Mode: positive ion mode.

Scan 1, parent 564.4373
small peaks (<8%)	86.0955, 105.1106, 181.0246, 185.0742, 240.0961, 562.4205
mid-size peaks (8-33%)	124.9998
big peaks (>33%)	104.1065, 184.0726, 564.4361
A weak lead: LPC O-22:1, C30H62NO6P, [M+H]+. (p = 0.94). RT 8.5 min.
Assigned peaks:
m/z 564.4361 C30H63NO6P+ (precursor)
m/z 124.9998 C2H6O4P+
m/z 104.1065 C5H14NO+
m/z 86.0955 C5H12N+

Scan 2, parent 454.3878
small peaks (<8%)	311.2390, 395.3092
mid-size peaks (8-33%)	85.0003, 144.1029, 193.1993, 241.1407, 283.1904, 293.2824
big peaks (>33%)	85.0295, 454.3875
Composition C27H52NO4+; not identified further. RT 8.5 min.

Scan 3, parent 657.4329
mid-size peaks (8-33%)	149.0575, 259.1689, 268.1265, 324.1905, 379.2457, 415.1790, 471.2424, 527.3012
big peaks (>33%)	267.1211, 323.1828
Ion formula probably C39H61O8+. This scan alone may not settle the call. RT 8.6 min.

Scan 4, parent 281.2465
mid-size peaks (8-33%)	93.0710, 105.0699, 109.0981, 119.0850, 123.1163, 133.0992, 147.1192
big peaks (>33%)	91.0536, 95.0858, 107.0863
Composition C18H33O2+; not identified further. This scan alone may not settle the call. (p = 0.93). RT 8.6 min.
Assigned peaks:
m/z 123.1163 C9H15+
m/z 119.0850 C9H11+
m/z 105.0699 C8H9+
m/z 95.0858 C7H11+
m/z 91.0536 C7H7+

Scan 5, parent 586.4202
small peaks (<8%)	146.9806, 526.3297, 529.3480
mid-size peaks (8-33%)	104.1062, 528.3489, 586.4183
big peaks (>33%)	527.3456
Probably LPC O-22:1, C30H62NO6P, as [M+Na]+. (p = 0.79). RT 8.6 min.
Assigned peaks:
m/z 586.4183 C30H62NNaO6P+ (precursor)
m/z 527.3456 C27H53NaO6P+ loss of C3H9N
m/z 104.1062 C5H14NO+

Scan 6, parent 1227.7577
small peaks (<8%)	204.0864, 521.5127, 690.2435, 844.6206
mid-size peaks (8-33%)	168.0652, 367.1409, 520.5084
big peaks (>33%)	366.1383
[M+H]+ of C60H110N2O23; a weak lead is CCCCCCCCCCCCCC=CC(O)C(COC1OC(CO)C(OC2OC(CO)C(OC3OC(CO)C(O)C(O)C3NC(C)=O)C(OC3OC(CO)C(O)C(O)C3O)C2O)C(O)C1O)NC(=O)CCCCCCCCCCCCCCC or something close to it. (p = 0.51). RT 8.6 min.
Assigned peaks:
m/z 366.1383 C14H24NO10+
m/z 204.0864 C8H14NO5+
m/z 168.0652 C8H10NO3+

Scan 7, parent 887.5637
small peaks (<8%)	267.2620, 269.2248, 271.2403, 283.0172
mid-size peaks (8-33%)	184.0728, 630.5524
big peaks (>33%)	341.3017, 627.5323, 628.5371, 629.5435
A weak lead: PI 38:4, C47H83O13P, [M+H]+. RT 8.7 min.

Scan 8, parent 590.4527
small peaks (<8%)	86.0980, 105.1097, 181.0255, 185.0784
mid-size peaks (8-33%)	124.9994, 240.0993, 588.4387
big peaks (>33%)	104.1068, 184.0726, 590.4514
A weak lead: LPC O-24:2, C32H64NO6P, [M+H]+. (p = 0.52). RT 8.7 min.
Assigned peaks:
m/z 590.4514 C32H65NO6P+ (precursor)
m/z 240.0993 C8H19NO5P+
m/z 181.0255 C5H10O5P+
m/z 124.9994 C2H6O4P+
m/z 104.1068 C5H14NO+

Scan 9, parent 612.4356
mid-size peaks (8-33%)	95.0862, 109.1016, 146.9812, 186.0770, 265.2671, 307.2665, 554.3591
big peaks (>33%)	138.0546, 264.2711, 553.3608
A weak lead: LPC O-24:2, C32H64NO6P, [M+Na]+. This ion alone may not settle the call. (p = 0.83). RT 8.8 min.
Assigned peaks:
m/z 553.3608 C29H55NaO6P+ loss of C3H9N
m/z 146.9812 C2H5NaO4P+
m/z 138.0546 C7H8NO2+
m/z 109.1016 C8H13+
m/z 95.0862 C7H11+

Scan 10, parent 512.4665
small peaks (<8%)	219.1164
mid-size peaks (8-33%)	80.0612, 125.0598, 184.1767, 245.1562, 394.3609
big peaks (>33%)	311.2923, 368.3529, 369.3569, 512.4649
Ion formula probably C31H62NO4+. RT 8.9 min.

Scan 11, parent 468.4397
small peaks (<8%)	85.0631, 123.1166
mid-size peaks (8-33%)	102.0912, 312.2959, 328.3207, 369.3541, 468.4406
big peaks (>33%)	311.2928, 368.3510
[M+H]+ of C29H57NO3; a weak lead is CCCCCCCCCCCCCCCCCC(=O)OCCN1C(C)(C)CC(O)CC1(C)C or something close to it. Likely class: Fatty Acyls. (p = 0.63). RT 8.9 min.
Assigned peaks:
m/z 468.4406 C29H58NO3+ (precursor)
m/z 368.3510 C23H46NO2+
m/z 328.3207 C20H42NO2+
m/z 311.2928 C20H39O2+
m/z 123.1166 C9H15+
m/z 102.0912 C5H12NO+
Structure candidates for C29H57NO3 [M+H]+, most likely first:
CCCCCCCCCCCCCCCCCC(=O)OCCN1C(C)(C)CC(O)CC1(C)C: 0.63
none of these: 0.37

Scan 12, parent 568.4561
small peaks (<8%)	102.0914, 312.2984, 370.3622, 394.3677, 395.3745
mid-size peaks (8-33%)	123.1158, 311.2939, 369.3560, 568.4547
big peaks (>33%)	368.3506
Ion C33H62NO6+, likely [M+H]+ of C33H61NO6; structure open. (p = 0.84). RT 9.0 min.
Assigned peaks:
m/z 568.4547 C33H62NO6+ (precursor)
m/z 394.3677 C25H48NO2+
m/z 368.3506 C23H46NO2+
m/z 311.2939 C20H39O2+
m/z 123.1158 C9H15+
m/z 102.0914 C5H12NO+
Structure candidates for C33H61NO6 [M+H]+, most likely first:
CCCCCCCCCCCCCCCCCC(=O)OCCN1C(C)(C)CC(OC(=O)CCC(=O)O)CC1(C)C (in silico): 0.21
none of these: 0.79

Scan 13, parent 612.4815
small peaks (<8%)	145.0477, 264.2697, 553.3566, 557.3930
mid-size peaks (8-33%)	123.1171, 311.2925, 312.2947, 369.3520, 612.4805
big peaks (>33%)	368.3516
A weak lead: HexCer 29:1;O2, C35H67NO8, [M+H-H2O]+. (p = 0.59). RT 9.0 min.
Assigned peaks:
m/z 612.4805 C35H66NO7+ (precursor)
m/z 368.3516 C23H46NO2+
m/z 311.2925 C20H39O2+
m/z 123.1171 C9H15+

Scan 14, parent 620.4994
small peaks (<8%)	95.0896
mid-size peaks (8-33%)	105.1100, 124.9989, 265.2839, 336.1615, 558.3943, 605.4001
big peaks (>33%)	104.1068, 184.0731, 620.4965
Probably LPC O-26:1, C34H70NO6P, as [M+H]+. (p = 0.75). RT 9.1 min.
Assigned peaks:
m/z 620.4965 C34H71NO6P+ (precursor)
m/z 124.9989 C2H6O4P+
m/z 104.1068 C5H14NO+

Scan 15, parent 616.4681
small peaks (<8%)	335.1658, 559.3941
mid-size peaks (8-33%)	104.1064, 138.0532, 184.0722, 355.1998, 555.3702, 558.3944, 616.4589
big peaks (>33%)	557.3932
Probably LPC O-24:0, C32H68NO6P, as [M+Na]+. (p = 0.72). RT 9.1 min.
Assigned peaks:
m/z 616.4589 C32H68NNaO6P+ (precursor)
m/z 557.3932 C29H59NaO6P+ loss of C3H9N
m/z 104.1064 C5H14NO+

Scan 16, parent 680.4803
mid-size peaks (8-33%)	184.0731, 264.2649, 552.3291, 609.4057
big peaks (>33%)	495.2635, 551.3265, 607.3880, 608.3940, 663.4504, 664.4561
Ion formula probably C42H67NO4P+. Likely class: Organic phosphoric acids and derivatives. (p = 0.86). RT 9.1 min.
Assigned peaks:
m/z 663.4504 C42H64O4P+ loss of NH3
m/z 609.4057 C38H58O4P+ loss of C4H9N
m/z 607.3880 C38H56O4P+ loss of C4H11N
m/z 551.3265 C34H48O4P+
m/z 495.2635 C30H40O4P+

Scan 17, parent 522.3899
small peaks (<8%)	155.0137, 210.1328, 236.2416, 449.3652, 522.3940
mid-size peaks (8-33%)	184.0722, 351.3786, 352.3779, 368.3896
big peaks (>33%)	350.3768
A weak lead: LPE O-22:1, C27H56NO6P, [M+H]+. This scan alone may not settle the call. (p = 0.55). RT 9.5 min.
Assigned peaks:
m/z 522.3940 C27H57NO6P+ (precursor)
m/z 350.3768 C24H48N+

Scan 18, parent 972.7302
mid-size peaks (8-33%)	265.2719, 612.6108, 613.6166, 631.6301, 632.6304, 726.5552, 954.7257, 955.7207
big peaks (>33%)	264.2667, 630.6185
Ion C54H102NO13+, likely [M+H]+ of C54H101NO13; structure open. RT 9.5 min.

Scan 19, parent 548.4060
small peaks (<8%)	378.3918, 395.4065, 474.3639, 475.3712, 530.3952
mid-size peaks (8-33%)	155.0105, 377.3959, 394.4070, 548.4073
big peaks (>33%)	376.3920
Probably LPE O-24:2, C29H58NO6P, as [M+H]+. (p = 0.81). RT 9.5 min.
Assigned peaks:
m/z 548.4073 C29H59NO6P+ (precursor)
m/z 530.3952 C29H57NO5P+ loss of H2O
m/z 376.3920 C26H50N+
m/z 155.0105 C3H8O5P+

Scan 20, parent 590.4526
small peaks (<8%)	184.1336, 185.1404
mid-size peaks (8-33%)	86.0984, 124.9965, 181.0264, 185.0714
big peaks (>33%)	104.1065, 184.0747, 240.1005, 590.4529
Ion C32H65NO6P+, likely [M+H]+ of C32H64NO6P; structure open. Likely class: Glycerophospholipids. (p = 0.88). RT 9.5 min.
Assigned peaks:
m/z 590.4529 C32H65NO6P+ (precursor)
m/z 184.1336 C10H18NO2+
m/z 181.0264 C5H10O5P+
m/z 104.1065 C5H14NO+

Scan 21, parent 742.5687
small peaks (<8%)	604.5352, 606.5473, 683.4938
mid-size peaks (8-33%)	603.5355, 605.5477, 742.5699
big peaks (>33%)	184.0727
Candidate ion formulas, none certain: C41H81N3O4PS+, score 0.10. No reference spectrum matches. RT 9.6 min.

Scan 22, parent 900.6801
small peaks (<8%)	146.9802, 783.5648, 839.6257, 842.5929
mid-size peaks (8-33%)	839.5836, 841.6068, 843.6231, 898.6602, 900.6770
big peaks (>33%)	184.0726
Ion formula probably C54H95NO7P+. This scan alone may not settle the call. (p = 0.73). RT 9.6 min.
Assigned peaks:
m/z 900.6770 C54H95NO7P+ (precursor)
m/z 843.6231 C51H88O7P+ loss of C3H7N
m/z 841.6068 C51H86O7P+ loss of C3H9N
m/z 783.5648 C48H80O6P+

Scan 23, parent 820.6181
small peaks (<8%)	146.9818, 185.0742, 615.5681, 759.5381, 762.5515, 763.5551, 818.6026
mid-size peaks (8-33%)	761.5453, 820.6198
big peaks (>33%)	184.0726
Ion C48H87NO7P+, likely [M+H]+ of C48H86NO7P; structure open. Likely class: Glycerophospholipids. This scan alone may not settle the call. (p = 0.89). RT 9.7 min.
Assigned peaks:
m/z 820.6198 C48H87NO7P+ (precursor)
m/z 761.5453 C45H78O7P+ loss of C3H9N
m/z 615.5681 C41H75O3+

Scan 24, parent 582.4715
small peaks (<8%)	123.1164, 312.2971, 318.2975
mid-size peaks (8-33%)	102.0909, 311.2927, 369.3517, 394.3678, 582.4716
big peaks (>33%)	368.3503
Ion formula probably C34H64NO6+. This scan alone may not settle the call. (p = 0.78). RT 9.7 min.
Assigned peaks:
m/z 582.4716 C34H64NO6+ (precursor)
m/z 394.3678 C25H48NO2+
m/z 368.3503 C23H46NO2+
m/z 311.2927 C20H39O2+
m/z 123.1164 C9H15+
m/z 102.0909 C5H12NO+

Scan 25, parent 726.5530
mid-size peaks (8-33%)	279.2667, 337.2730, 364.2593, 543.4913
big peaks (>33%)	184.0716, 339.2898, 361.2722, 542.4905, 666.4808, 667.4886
Formula: undetermined. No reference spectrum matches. RT 9.7 min.

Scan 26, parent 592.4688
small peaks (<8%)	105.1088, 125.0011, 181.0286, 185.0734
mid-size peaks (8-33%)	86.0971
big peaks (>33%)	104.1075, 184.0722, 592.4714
A weak lead: LPC O-24:1, C32H66NO6P, [M+H]+. This scan alone may not settle the call. (p = 0.69). RT 9.8 min.
Assigned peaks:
m/z 592.4714 C32H67NO6P+ (precursor)
m/z 104.1075 C5H14NO+
m/z 86.0971 C5H12N+

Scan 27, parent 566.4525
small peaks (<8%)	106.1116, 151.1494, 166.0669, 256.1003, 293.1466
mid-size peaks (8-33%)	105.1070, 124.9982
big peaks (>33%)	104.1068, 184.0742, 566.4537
Composition C30H65NO6P+; not identified further. This scan alone may not settle the call. RT 9.9 min.

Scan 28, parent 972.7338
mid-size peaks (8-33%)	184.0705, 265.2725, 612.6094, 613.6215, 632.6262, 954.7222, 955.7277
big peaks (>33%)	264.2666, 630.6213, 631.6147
Composition C54H102NO13+; not identified further. This scan alone may not settle the call. RT 10.0 min.

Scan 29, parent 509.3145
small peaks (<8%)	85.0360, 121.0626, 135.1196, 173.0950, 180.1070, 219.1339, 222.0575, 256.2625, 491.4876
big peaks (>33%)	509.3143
Composition C30H47NaO3P+; not identified further. This ion alone may not settle the call. RT 10.0 min.

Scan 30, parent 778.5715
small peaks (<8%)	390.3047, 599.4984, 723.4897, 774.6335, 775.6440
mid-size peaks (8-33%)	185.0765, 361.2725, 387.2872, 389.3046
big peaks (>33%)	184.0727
Ion C45H81NO7P+, likely [M+H]+ of C45H80NO7P; structure open. (p = 0.75). RT 10.1 min.
Assigned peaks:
m/z 389.3046 C25H41O3+
m/z 387.2872 C25H39O3+
m/z 361.2725 C23H37O3+

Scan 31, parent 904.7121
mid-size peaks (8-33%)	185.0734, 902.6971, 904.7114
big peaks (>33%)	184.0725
Ion C54H99NO7P+, likely [M+H]+ of C54H98NO7P; structure open. Likely class: Glycerophospholipids. (p = 0.87). RT 10.1 min.

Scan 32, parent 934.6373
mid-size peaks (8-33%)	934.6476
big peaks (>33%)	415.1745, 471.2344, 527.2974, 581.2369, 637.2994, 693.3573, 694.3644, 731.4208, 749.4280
Ion formula probably C56H88NO10+. This ion alone may not settle the call. RT 10.1 min.

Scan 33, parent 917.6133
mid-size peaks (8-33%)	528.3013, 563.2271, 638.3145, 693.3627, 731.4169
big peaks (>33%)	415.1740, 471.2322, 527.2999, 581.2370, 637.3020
[M+H]+ of C56H84O10; best candidate, uncertain: CC(C)(C)c1cc(CCC(=O)OCC(CO)(COC(=O)CCc2cc(C(C)(C)C)c(O)c(C(C)(C)C)c2)COC(=O)CCc2cc(C(C)(C)C)c(O)c(C(C)(C)C)c2)cc(C(C)(C)C)c1O. This scan alone may not settle the call. (p = 0.68). RT 10.1 min.
Assigned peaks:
m/z 693.3627 C40H53O10+
m/z 581.2370 C32H37O10+
m/z 563.2271 C32H35O9+
m/z 527.2999 C31H43O7+
m/z 471.2322 C34H31O2+
m/z 415.1740 C23H27O7+
Structure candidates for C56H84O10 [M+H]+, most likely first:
CC(C)(C)c1cc(CCC(=O)OCC(CO)(COC(=O)CCc2cc(C(C)(C)C)c(O)c(C(C)(C)C)c2)COC(=O)CCc2cc(C(C)(C)C)c(O)c(C(C)(C)C)c2)cc(C(C)(C)C)c1O: 0.68
none of these: 0.32

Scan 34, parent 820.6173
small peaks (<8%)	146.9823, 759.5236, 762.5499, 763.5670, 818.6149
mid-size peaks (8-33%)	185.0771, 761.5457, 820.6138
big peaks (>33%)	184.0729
A weak lead: PC O-40:6, C48H86NO7P, [M+H]+. This scan alone may not settle the call. (p = 0.62). RT 10.1 min.
Assigned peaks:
m/z 820.6138 C48H87NO7P+ (precursor)
m/z 761.5457 C45H78O7P+ loss of C3H9N

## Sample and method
Organism or sample type: Homo sapiens
Instrument: maXis
Run details: clinical group: cystic fibrosis; material: sputum; method: Bruker maXis Impact II, C18 reversed-phase LC-MS/MS; extract: ethyl acetate and methanol
Title: Longitudinal CF Sputum Samples
